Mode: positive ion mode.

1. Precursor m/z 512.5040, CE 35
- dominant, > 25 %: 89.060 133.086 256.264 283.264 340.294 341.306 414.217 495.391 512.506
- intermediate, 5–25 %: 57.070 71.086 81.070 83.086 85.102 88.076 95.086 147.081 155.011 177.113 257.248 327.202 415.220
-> Tentative composition C32H66NO3+. The spectrum may be mixed. RT 1.2 min.
Fragment ions: 57.070: C4H9+ | 71.086: C5H11+ | 81.070: C6H9+ | 83.086: C6H11+ | 85.102: C6H13+ | 95.086: C7H11+ | 256.264: C16H34NO+ | 257.248: C16H33O2+ | 283.264: C18H35O2+ | 341.306: C21H41O3+ | 512.506: precursor

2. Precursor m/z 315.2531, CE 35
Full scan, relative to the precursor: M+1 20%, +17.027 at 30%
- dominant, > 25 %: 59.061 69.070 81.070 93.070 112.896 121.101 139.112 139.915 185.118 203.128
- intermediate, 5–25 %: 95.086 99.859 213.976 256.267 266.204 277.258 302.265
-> C18H35O4+; most likely C18H34O4 as [M+H]+. No structure assigned. RT 1.2 min.
Fragment ions: 69.070: C5H9+ | 81.070: C6H9+ | 93.070: C7H9+ | 95.086: C7H11+ | 121.101: C9H13+ | 139.112: C9H15O+ | 185.118: C10H17O3+ | 203.128: C10H19O4+
Possible structures for C18H34O4 [M+H]+ (probability): Dibutyl sebacate, CCCCOC(=O)CCCCCCCCC(=O)OCCCC, p=0.19 | 10-octoxy-10-oxodecanoic acid, CCCCCCCCOC(=O)CCCCCCCCC(=O)O, p=0.05 | none of these, p=0.76

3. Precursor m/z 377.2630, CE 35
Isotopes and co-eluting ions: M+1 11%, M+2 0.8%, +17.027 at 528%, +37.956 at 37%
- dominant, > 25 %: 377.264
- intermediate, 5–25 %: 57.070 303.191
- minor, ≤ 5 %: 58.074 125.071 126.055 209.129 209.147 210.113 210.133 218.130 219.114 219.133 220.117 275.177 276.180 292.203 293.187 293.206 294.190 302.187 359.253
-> The ion is C21H34N3O3+. What was isolated is the M+1 isotope of that ion. RT 1.2 min.

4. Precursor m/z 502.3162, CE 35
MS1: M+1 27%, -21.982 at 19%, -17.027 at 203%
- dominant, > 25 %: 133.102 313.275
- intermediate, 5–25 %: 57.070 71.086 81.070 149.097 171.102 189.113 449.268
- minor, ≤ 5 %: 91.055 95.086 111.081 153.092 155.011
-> Likely CCCc1ccc(C2OC(C(O)CO)C3OC(c4ccc(CCC)cc4)OC(CCC)C3O2)cc1 (C29H40O6, [M+NH4]+). A better scan would help confirm this. RT 1.2 min.
Fragment ions: 57.070: C4H9+ | 71.086: C5H11+ | 81.070: C6H9+ | 91.055: C7H7+ benzyl/tropylium | 95.086: C7H11+ | 111.081: C7H11O+ | 133.102: C10H13+ | 149.097: C10H13O+ | 153.092: C9H13O2+ | 171.102: C9H15O3+ | 189.113: C9H17O4+ | 313.275: C19H37O3+
Possible structures for C29H40O6 [M+NH4]+ (probability): CCCc1ccc(C2OC(C(O)CO)C3OC(c4ccc(CCC)cc4)OC(CCC)C3O2)cc1, p=0.75 | none of these, p=0.25

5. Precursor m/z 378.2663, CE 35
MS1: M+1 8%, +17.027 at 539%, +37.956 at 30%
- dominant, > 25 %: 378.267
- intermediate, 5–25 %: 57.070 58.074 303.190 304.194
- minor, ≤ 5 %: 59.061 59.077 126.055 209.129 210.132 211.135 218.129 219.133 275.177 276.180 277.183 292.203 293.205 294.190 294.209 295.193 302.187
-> Tentative composition C21H34N3O3+. What was isolated is the M+2 isotope of that ion. RT 1.2 min.

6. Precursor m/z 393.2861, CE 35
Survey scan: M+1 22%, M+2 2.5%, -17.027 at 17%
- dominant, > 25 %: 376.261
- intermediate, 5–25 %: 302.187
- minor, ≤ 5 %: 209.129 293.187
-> [M+NH4]+ of C21H33N3O3; best candidate, uncertain: CC(C)(C)C(=O)Nc1cc(NC(=O)C(C)(C)C)cc(NC(=O)C(C)(C)C)c1. RT 1.2 min.
Fragment ions: 209.129: C11H17N2O2+ | 293.187: C16H25N2O3+ | 376.261: C21H34N3O3+
Possible structures for C21H33N3O3 [M+NH4]+ (probability): CC(C)(C)C(=O)Nc1cc(NC(=O)C(C)(C)C)cc(NC(=O)C(C)(C)C)c1, p=0.66 | N-[3,5-bis(2-methylbutanoylamino)phenyl]-2-methylbutanamide, CCC(C)C(=O)Nc1cc(NC(=O)C(C)CC)cc(NC(=O)C(C)CC)c1, p=0.05 | none of these, p=0.29

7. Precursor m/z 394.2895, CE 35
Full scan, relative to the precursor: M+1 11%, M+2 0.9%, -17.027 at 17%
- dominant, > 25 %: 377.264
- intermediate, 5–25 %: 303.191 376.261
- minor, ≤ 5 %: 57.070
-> Tentative composition C21H37N4O3+. What was isolated is the M+1 isotope of that ion. RT 1.2 min.

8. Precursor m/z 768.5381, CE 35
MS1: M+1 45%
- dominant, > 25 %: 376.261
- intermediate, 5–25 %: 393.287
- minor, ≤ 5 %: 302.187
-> [2M+NH4]+ of C21H33N3O3; best candidate, uncertain: CC(C)(C)C(=O)Nc1cc(NC(=O)C(C)(C)C)cc(NC(=O)C(C)(C)C)c1. Another ion of the same compound would help confirm this. RT 1.2 min.
Fragment ions: 302.187: C17H24N3O2+ | 376.261: C21H34N3O3+ | 393.287: C21H37N4O3+

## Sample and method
Organism: Vibrio cholerae
Instrument: Thermo Fusion Orbitrap
Study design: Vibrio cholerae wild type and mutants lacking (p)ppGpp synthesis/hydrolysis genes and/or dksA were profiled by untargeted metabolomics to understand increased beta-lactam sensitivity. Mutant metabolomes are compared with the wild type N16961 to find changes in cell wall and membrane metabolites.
Sample: method: hilic pos; strain: N16961 background; genotype: wild type; material: bacterial cells; sample source: Bacterial origin
Data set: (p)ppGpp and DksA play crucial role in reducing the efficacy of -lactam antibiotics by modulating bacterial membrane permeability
